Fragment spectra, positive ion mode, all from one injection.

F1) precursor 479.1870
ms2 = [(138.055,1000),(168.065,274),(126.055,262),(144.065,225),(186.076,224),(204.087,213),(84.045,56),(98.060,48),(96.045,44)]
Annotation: Likely (NAG)(NAM)-None, CC(=O)NC1C(OC2C(CO)OC(O)C(NC(C)=O)C2OC(C)C(=O)O)OC(CO)C(O)C1O or a close isomer (C19H32N2O13, [M+H-H2O]+). Likely class: Organooxygen compounds. tR 1.7 min.
Chance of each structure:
- (NAG)(NAM)-None, CC(=O)NC1C(OC2C(CO)OC(O)C(NC(C)=O)C2OC(C)C(=O)O)OC(CO)C(O)C1O as [M+H-H2O]+ 48%
- (NAG)(anNAM)-None, CC(=O)NC1C(OC2C3COC(O3)C(NC(C)=O)C2OC(C)C(=O)O)OC(CO)C(O)C1O as [M+H]+ 7%
- beta-MurNAc-(1->4)-GlcpNAc, CC(=O)NC1C(O)OC(CO)C(OC2OC(CO)C(O)C(OC(C)C(=O)O)C2NC(C)=O)C1O as [M+H-H2O]+ 7%
- CC(=O)NC1C(OC(=O)C(C)OC2C(O)C(CO)OC(O)C2NC(C)=O)OC(CO)C(O)C1O as [M+H-H2O]+ 3%
- not listed 35%
Peak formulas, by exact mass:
- 204.087 C8H14NO5+
- 186.076 C8H12NO4+
- 168.065 C8H10NO3+
- 144.065 C6H10NO3+
- 138.055 C7H8NO2+
- 126.055 C6H8NO2+
- 98.060 C5H8NO+
- 96.045 C5H6NO+
- 84.045 C4H6NO+

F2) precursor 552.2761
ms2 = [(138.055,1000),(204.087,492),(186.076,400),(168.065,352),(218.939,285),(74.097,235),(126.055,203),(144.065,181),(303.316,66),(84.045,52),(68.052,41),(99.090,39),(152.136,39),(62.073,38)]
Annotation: Small ions: 144.065 C6H10NO3+, 138.055 C7H8NO2+, 126.055 C6H8NO2+, 84.045 C4H6NO+, 74.097 C4H12N+. tR 1.7 min.

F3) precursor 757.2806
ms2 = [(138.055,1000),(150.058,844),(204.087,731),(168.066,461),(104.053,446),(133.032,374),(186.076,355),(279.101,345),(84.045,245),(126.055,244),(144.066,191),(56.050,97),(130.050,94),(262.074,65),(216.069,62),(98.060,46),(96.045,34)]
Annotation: Small ions: 168.066 C8H10NO3+, 144.066 C6H10NO3+, 138.055 C7H8NO2+, 130.050 C5H8NO3+, 126.055 C6H8NO2+, 84.045 C4H6NO+. Often a marker: 84.045 (glutamate or glutamine fragment); isomers are possible. tR 1.6 min.

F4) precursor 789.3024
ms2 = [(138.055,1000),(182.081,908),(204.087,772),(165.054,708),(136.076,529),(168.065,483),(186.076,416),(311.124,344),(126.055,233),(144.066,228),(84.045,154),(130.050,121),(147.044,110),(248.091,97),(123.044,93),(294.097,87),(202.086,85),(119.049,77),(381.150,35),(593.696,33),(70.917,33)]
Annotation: Small ions: 168.065 C8H10NO3+, 144.066 C6H10NO3+, 138.055 C7H8NO2+, 136.076 C8H10NO+, 130.050 C5H8NO3+, 126.055 C6H8NO2+, 123.044 C7H7O2+. Often a marker: 136.076 (tyrosine immonium); isomers are possible. tR 1.7 min.

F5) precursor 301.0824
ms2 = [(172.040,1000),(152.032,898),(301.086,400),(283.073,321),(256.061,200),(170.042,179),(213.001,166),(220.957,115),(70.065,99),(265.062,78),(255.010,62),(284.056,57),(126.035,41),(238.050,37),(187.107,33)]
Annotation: Tentatively gamma-Glutamylmethionine, CSCCC(NC(=O)CCC(N)C(=O)O)C(=O)O (C10H18N2O5S, [M+Na]+). Likely class: Carboxylic acids and derivatives. tR 1.6 min.
Chance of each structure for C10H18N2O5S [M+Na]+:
- gamma-Glutamylmethionine, CSCCC(NC(=O)CCC(N)C(=O)O)C(=O)O 62%
- not listed 38%
Peak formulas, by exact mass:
- 301.086 C10H18N2NaO5S+ precursor
- 284.056 C10H15NNaO5S+
- 283.073 C10H16N2NaO4S+
- 172.040 C5H11NNaO2S+
- 170.042 C5H9NNaO4+
- 152.032 C5H7NNaO3+
- 70.065 C4H8N+

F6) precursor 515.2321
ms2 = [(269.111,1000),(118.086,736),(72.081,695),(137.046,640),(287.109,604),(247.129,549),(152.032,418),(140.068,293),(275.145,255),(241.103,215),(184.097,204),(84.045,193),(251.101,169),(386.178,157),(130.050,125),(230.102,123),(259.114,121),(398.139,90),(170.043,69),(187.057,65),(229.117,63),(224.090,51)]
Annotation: Tentative composition C20H36N4NaO10+. Another ion of the same compound would help confirm this. tR 1.5 min.
Peak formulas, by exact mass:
- 386.178 C13H28N3O10+
- 287.109 C8H19N2O9+
- 269.111 C10H18N2NaO5+
- 259.114 C7H19N2O8+
- 251.101 C10H16N2NaO4+
- 247.129 C10H19N2O5+
- 241.103 C7H17N2O7+
- 230.102 C10H16NO5+
- 229.117 C8H18N2NaO4+
- 224.090 C9H15NNaO4+
- 187.057 C3H11N2O7+
- 184.097 C9H14NO3+
- 170.043 C5H9NNaO4+
- 152.032 C5H7NNaO3+
- 140.068 C5H11NNaO2+
- 137.046 C5H5N4O+
- 130.050 C5H8NO3+
- 118.086 C5H12NO2+
- 84.045 C4H6NO+
- 72.081 C4H10N+

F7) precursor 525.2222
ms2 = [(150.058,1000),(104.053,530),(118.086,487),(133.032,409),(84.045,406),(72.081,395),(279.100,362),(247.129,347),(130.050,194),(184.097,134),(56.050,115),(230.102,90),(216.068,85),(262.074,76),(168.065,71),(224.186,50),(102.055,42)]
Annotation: Small ions: 130.050 C5H8NO3+, 118.086 C5H12NO2+, 84.045 C4H6NO+, 72.081 C4H10N+. Often a marker: 84.045 (glutamate or glutamine fragment); isomers are possible. tR 1.6 min.

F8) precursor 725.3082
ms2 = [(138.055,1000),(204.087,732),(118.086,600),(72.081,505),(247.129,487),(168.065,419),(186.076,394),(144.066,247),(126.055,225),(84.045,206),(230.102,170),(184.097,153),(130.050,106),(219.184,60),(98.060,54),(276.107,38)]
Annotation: Tentative composition C29H49N4O17+. tR 1.6 min.
Peak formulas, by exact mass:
- 247.129 C10H19N2O5+
- 230.102 C10H16NO5+
- 204.087 C8H14NO5+
- 186.076 C8H12NO4+
- 184.097 C9H14NO3+
- 168.065 C8H10NO3+
- 144.066 C6H10NO3+
- 138.055 C7H8NO2+
- 130.050 C5H8NO3+
- 126.055 C6H8NO2+
- 118.086 C5H12NO2+
- 98.060 C5H8NO+
- 84.045 C4H6NO+
- 72.081 C4H10N+

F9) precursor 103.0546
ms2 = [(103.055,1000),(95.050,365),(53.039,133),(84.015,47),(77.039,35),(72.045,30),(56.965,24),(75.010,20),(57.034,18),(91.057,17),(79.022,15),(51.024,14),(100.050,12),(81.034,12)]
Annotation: Tentative composition C8H7+. This spectrum alone may not be enough to confirm it. tR 1.6 min.

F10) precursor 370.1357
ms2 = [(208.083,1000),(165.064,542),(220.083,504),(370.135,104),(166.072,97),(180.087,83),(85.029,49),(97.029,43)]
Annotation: Losses from the precursor: C6H10O5 to 208.083. tR 1.7 min.

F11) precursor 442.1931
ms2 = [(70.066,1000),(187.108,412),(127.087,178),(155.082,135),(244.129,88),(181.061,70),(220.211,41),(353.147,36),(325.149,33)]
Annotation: C18H28N5O8+; most likely C18H27N5O8 as [M+H]+. No structure assigned. tR 1.7 min.
Chance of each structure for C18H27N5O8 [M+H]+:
- CC(NC(=O)C1CCCN1C(=O)CNC(=O)C(CO)NC(=O)C1CCC(=O)N1)C(=O)O (in silico) 18%
- not listed 82%
Peak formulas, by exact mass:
- 244.129 C10H18N3O4+
- 187.108 C8H15N2O3+
- 181.061 C8H9N2O3+
- 155.082 C7H11N2O2+
- 127.087 C6H11N2O+
- 70.066 C4H8N+

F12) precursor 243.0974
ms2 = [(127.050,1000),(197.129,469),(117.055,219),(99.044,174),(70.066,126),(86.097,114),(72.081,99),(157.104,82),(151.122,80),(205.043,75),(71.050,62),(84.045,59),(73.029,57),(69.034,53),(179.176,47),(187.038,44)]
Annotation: Likely Thymidine, Cc1cn(C2CC(O)C(CO)O2)c(=O)[nH]c1=O or a close isomer (C10H14N2O5, [M+H]+). Likely class: Pyrimidine nucleosides. tR 1.7 min.
Chance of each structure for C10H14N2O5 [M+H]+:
- Thymidine, Cc1cn(C2CC(O)C(CO)O2)c(=O)[nH]c1=O 38%
- CC=C1C(=O)NC(=O)N1C1CC(O)C(CO)O1 4%
- not listed 58%
Peak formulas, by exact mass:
- 127.050 C5H7N2O2+
- 117.055 C5H9O3+
- 99.044 C5H7O2+
- 86.097 C5H12N+
- 84.045 C4H6NO+
- 73.029 C3H5O2+
- 72.081 C4H10N+
- 71.050 C4H7O+
- 70.066 C4H8N+
- 69.034 C4H5O+

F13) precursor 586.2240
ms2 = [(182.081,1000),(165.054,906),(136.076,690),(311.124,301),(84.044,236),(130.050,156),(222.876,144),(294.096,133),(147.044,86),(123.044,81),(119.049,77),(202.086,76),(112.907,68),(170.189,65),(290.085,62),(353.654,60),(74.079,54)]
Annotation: Small ions: 136.076 C8H10NO+, 130.050 C5H8NO3+, 123.044 C7H7O2+, 84.044 C4H6NO+. Often a marker: 136.076 (tyrosine immonium), 84.044 (glutamate or glutamine fragment); isomers are possible. tR 1.7 min.

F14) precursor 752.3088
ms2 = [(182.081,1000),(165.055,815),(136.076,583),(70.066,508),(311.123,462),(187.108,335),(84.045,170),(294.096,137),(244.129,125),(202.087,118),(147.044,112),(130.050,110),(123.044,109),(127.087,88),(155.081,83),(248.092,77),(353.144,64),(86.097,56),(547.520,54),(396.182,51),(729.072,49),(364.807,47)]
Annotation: Small ions: 136.076 C8H10NO+, 130.050 C5H8NO3+, 127.087 C6H11N2O+, 123.044 C7H7O2+, 86.097 C5H12N+, 70.066 C4H8N+. Often a marker: 136.076 (tyrosine immonium), 70.066 (proline immonium); isomers are possible. tR 1.8 min.

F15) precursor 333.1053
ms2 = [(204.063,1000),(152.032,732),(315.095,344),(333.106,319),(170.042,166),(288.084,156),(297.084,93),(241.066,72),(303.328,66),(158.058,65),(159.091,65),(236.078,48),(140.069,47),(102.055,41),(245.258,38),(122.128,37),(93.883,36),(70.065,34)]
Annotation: [M+Na]+ of C14H18N2O6; a weak lead is Glutamyltyrosine, NC(CCC(=O)NC(Cc1ccc(O)cc1)C(=O)O)C(=O)O or something close to it. Likely class: Carboxylic acids and derivatives. tR 1.7 min.
Chance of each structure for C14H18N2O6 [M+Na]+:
- Glutamyltyrosine, NC(CCC(=O)NC(Cc1ccc(O)cc1)C(=O)O)C(=O)O 13%
- NC(CCC(=O)OC(=O)C(N)Cc1ccc(O)cc1)C(=O)O 6%
- not listed 81%
Peak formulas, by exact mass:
- 333.106 C14H18N2NaO6+ precursor
- 315.095 C14H16N2NaO5+
- 288.084 C13H15NNaO5+
- 204.063 C9H11NNaO3+
- 170.042 C5H9NNaO4+
- 158.058 C8H9NNaO+
- 152.032 C5H7NNaO3+
- 140.069 C5H11NNaO2+
- 102.055 C4H8NO2+

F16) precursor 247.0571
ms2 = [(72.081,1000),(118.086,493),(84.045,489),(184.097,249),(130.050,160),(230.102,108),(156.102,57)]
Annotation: Candidate ion formulas, none certain: C9H15N2O2S2+ 0.29. Small ions: 130.050 C5H8NO3+, 84.045 C4H6NO+. Often a marker: 84.045 (glutamate or glutamine fragment); isomers are possible. tR 1.6 min.

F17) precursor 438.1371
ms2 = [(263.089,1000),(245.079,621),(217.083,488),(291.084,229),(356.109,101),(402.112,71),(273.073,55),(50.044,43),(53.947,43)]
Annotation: Candidate ion formulas, none certain: C18H25NNaO10+ 0.72. If right, neutral C18H25NO10, [M+Na]+. Under C18H25NNaO10+: main product ions: 291.084 C13H16NaO6+, 273.073 C13H14NaO5+, 263.089 C12H16NaO5+, 245.079 C12H14NaO4+, 217.083 C11H14NaO3+. tR 1.6 min.

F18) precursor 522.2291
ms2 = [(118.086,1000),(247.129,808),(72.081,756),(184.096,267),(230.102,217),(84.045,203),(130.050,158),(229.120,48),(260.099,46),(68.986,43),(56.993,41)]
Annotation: Tentative composition C21H36N3O12+. tR 1.6 min.
Peak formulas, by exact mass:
- 260.099 C7H18NO9+
- 247.129 C10H19N2O5+
- 230.102 C10H16NO5+
- 184.096 C9H14NO3+
- 130.050 C5H8NO3+
- 118.086 C5H12NO2+
- 84.045 C4H6NO+
- 72.081 C4H10N+

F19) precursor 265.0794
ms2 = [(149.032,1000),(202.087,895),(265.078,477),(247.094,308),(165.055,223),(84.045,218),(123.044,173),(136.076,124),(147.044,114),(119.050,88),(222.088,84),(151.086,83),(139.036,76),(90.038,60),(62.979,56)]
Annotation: Likely Thymidine, Cc1cn(C2CC(O)C(CO)O2)c(=O)[nH]c1=O (C10H14N2O5, [M+Na]+). Likely class: Pyrimidine nucleosides. Another ion of the same compound would help confirm this. tR 1.7 min.
Peak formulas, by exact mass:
- 265.078 C10H14N2NaO5+ precursor
- 165.055 C9H9O3+
- 149.032 C5H6N2NaO2+
- 147.044 C9H7O2+
- 139.036 C5H8NaO3+
- 136.076 C8H10NO+
- 123.044 C7H7O2+
- 119.050 C8H7O+
- 84.045 C4H6NO+

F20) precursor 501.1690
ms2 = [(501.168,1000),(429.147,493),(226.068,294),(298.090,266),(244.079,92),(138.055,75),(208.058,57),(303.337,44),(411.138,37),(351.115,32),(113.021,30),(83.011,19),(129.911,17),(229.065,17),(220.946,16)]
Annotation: Composition C19H30N2NaO12+; not identified further. tR 1.6 min.
Peak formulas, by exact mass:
- 501.168 C19H30N2NaO12+ precursor
- 411.138 C16H24N2NaO9+
- 298.090 C11H17NNaO7+
- 244.079 C8H15NNaO6+
- 226.068 C8H13NNaO5+
- 208.058 C8H11NNaO4+
- 138.055 C7H8NO2+
- 113.021 C3H6NaO3+

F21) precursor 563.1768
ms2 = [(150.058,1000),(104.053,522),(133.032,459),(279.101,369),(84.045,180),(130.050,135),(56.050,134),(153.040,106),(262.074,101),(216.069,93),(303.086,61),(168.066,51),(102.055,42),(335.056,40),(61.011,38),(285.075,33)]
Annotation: Small ions: 168.066 C8H10NO3+, 130.050 C5H8NO3+, 84.045 C4H6NO+. Often a marker: 84.045 (glutamate or glutamine fragment); isomers are possible. tR 1.5 min.

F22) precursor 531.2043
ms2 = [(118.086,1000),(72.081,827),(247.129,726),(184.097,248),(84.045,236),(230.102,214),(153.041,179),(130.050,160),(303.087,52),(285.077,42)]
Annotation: Small ions: 130.050 C5H8NO3+, 118.086 C5H12NO2+, 84.045 C4H6NO+. Often a marker: 84.045 (glutamate or glutamine fragment); isomers are possible. tR 1.6 min.

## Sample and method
Source: Synechococcus elongatus
Instrument: Q Exactive HF
Study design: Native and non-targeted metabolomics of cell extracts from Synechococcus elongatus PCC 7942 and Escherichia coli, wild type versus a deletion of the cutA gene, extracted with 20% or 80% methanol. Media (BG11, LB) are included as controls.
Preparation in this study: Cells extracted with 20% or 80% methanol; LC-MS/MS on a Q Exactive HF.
Strain: PCC 7942
Genotype: wild type
Extract: 20% methanol
Title: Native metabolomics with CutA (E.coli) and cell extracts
